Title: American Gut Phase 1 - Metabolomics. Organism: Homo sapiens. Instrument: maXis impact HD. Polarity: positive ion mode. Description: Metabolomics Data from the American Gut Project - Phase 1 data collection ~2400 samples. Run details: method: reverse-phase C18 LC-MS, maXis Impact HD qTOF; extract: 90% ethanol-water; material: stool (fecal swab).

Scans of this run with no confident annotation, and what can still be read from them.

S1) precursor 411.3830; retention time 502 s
strong (>30%): 109.100 [C8H13+]
medium (5-30%): 127.111 [C8H15O+] 97.100 267.270 110.105 393.360 291.308 95.082
weak (<5%): 151.155 225.189 128.115 409.350 83.086
What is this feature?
C26H51O3+; most likely C26H50O3 as [M+H]+. No structure assigned. A better scan would help confirm this.
Ranked candidates for C26H50O3 [M+H]+: 4-(oxolan-2-yl)butan-2-yl octadecanoate, CCCCCCCCCCCCCCCCCC(=O)OC(C)CCC1CCCO1 0.14; other 0.86

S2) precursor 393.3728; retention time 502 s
strong (>30%): 109.101 [C8H13+] 149.022 391.299
medium (5-30%): 150.026 100.123 83.082 267.275 175.073 267.173 207.204 97.097 149.132 [C11H17+] 89.058 114.138 81.068 179.067 203.176 277.284 195.122
weak (<5%): 119.081 323.280 393.374 [C26H49O2+ precursor] 135.113 225.050 271.237 345.351 [C25H45+] 123.116 [C9H15+] 377.353 375.117 391.802 268.180
What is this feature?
Ion formula probably C26H49O2+. A better scan would help confirm this.

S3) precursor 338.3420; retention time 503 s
strong (>30%): 338.342 [C22H44NO+ precursor]
medium (5-30%): 321.317 97.101 [C7H13+] 83.085 [C6H11+]
weak (<5%): 95.085 [C7H11+] 303.302 322.319 135.117 [C10H15+] 109.100 [C8H13+] 128.106 [C7H14NO+] 163.148 [C12H19+] 114.090 [C6H12NO+] 149.134 111.117 [C8H15+] 184.169 [C11H22NO+] 100.074 81.069 [C6H9+] 121.099 139.112 [C9H15O+] 125.095 [C8H13O+] 212.202 97.065 [C6H9O+] 226.215 [C14H28NO+] 125.133 240.234 98.103 156.140 170.154 [C10H20NO+] 137.130 123.116 [C9H15+] 153.126 [C10H17O+] 198.185 [C12H24NO+] 93.070 [C7H9+] 304.309 195.173 [C13H23O+] 268.266
What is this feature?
Composition C22H44NO+; not identified further.

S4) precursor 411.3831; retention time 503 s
strong (>30%): 109.101 [C8H13+]
medium (5-30%): 81.070 [C6H9+] 127.113 267.271 111.117 [C8H15+] 95.084 411.388 107.074 123.117 [C9H15+] 83.086 97.102 76.037 235.211 409.460 205.042 221.131 409.353 83.045 291.305 [C21H39+]
weak (<5%): 110.106 188.108 193.201 207.214 269.272 133.105 235.238 248.226 120.093 157.116 209.154 255.119 153.164 179.179 205.123 181.079 252.110
Annotation?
C26H51O3+; most likely C26H50O3 as [M+H]+. No structure assigned.

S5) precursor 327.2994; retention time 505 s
strong (>30%): 284.293 [C18H38NO+] 285.298
medium (5-30%): 327.303 [C19H39N2O2+ precursor] 187.143 [C9H19N2O2+] 186.218 159.117 [C12H15+] 145.105 325.290 197.139 283.178 207.208 201.158 [C10H21N2O2+] 81.068 172.133 [C9H18NO2+] 129.096 213.164
weak (<5%): 267.284 285.270 325.325 83.087 98.102 284.256 [C17H34NO2+] 131.087 173.135 309.247 173.116 157.102 161.991 312.325 325.791 211.837 239.236 243.207
Identity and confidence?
Ion formula probably C19H39N2O2+.

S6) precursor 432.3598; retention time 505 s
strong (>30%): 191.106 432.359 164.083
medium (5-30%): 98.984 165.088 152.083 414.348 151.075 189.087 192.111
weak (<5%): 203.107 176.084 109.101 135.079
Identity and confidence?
Tentative formulas, best first: C24H51NO3P+, score 0.21; C26H46N3O2+, score 0.09. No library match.

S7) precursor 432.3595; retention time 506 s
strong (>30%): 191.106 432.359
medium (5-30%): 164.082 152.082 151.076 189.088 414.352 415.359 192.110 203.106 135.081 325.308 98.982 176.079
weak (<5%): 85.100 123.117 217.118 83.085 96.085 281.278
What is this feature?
Fragments with one fitting formula: 151.076 C9H11O2+. Tentative formulas, best first: C26H46N3O2+, score 0.28; C24H51NO3P+, score 0.18. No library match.

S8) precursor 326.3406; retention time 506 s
strong (>30%): 326.340 [C21H44NO+ precursor] 284.294 [C18H38NO+]
medium (5-30%): 285.299 186.221 [C12H28N+]
weak (<5%): 173.132 215.183 282.313 161.138 145.097 199.143 260.970 324.335 184.201 270.326 171.112 97.101 [C7H13+] 229.195 174.993 285.249 132.085 216.186 84.083 95.085 [C7H11+] 257.274 213.166 123.102 187.223 307.223 286.299 324.178
What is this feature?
Ion formula probably C21H44NO+.

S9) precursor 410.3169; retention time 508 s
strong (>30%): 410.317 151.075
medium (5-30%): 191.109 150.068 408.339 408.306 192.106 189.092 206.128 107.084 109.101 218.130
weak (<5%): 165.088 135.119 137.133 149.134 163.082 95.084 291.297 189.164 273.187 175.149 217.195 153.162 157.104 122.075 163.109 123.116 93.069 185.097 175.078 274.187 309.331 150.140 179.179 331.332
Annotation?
Fragments with one fitting formula: 137.133 C10H17+, 123.116 C9H15+, 109.101 C8H13+, 95.084 C7H11+, 93.069 C7H9+. No formula scored well. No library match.

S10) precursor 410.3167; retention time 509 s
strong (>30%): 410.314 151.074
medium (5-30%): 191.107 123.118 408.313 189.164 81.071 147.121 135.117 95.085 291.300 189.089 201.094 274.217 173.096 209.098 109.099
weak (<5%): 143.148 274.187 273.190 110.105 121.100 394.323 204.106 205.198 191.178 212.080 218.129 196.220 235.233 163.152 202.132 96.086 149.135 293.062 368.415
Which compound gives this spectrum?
Fragments with one fitting formula: 135.117 C10H15+, 121.100 C9H13+, 95.085 C7H11+. No formula scored well. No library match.

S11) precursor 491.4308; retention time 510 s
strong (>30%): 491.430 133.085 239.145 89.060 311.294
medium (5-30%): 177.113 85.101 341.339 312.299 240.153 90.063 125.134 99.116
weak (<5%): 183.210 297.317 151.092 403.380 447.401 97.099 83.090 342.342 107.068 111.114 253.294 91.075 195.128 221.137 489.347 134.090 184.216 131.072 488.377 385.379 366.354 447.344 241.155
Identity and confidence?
C28H59O6+; most likely C28H58O6 as [M+H]+. No structure assigned.

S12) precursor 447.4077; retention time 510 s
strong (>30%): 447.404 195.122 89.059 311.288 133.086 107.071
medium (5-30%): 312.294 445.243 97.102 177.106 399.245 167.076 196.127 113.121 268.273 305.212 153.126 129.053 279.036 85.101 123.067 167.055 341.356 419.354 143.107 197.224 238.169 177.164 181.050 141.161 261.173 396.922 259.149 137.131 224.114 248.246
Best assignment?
Fragments with one fitting formula: 143.107 C8H15O2+, 133.086 C6H13O3+, 97.102 C7H13+, 89.059 C4H9O2+, 85.101 C6H13+. Commonly read as 133.086 (polyethylene glycol unit), 89.059 (polyethylene glycol unit), though other structures fit. No formula scored well. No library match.

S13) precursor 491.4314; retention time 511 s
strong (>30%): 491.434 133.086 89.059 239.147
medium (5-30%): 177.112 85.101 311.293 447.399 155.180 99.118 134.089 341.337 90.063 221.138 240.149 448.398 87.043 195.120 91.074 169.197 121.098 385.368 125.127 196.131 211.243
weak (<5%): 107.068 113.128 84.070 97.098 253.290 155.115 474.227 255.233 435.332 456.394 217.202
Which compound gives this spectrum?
Tentative formulas, best first: C28H59O6+, score 0.50. The first would be C28H58O6 as [M+H]+. If C28H59O6+: fragments: 385.368 C24H49O3+, 239.147 C10H23O6+, 155.180 C11H23+, 91.074 C4H11O2+, 85.101 C6H13+. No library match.

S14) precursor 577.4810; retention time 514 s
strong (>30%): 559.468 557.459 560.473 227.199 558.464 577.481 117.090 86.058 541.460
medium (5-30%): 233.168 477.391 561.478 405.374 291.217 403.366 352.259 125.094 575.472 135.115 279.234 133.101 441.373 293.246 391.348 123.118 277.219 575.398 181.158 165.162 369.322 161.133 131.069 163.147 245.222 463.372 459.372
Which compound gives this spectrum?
Ion formula probably C36H65O5+.

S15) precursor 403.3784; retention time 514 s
strong (>30%): 151.096 [C6H15O4+] 89.059 133.085 403.376 [C24H51O4+ precursor]
medium (5-30%): 152.104 253.285 393.256 197.226 [C14H29+] 77.038 [C6H5+] 90.065 178.164 107.067 211.242 [C15H31+] 136.115 385.346 99.120 272.161
weak (<5%): 121.099 155.182 175.060 139.143 245.190 333.320 341.311 149.040 195.212 163.150 257.232 401.291 401.400 134.089 343.344
Best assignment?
C24H51O4+; most likely C24H50O4 as [M+H]+. No structure assigned. A better scan would help confirm this.
Ranked candidates for C24H50O4 [M+H]+: 2-[2-(2-octadecoxyethoxy)ethoxy]ethanol, CCCCCCCCCCCCCCCCCCOCCOCCOCCO 0.35; other 0.65

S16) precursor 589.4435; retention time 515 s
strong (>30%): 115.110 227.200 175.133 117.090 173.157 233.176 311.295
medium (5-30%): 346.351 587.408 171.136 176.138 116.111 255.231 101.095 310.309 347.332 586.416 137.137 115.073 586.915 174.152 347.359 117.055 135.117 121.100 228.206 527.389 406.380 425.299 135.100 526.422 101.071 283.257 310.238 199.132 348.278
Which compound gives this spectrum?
Ion formula probably C36H61O6+. A better scan would help confirm this.
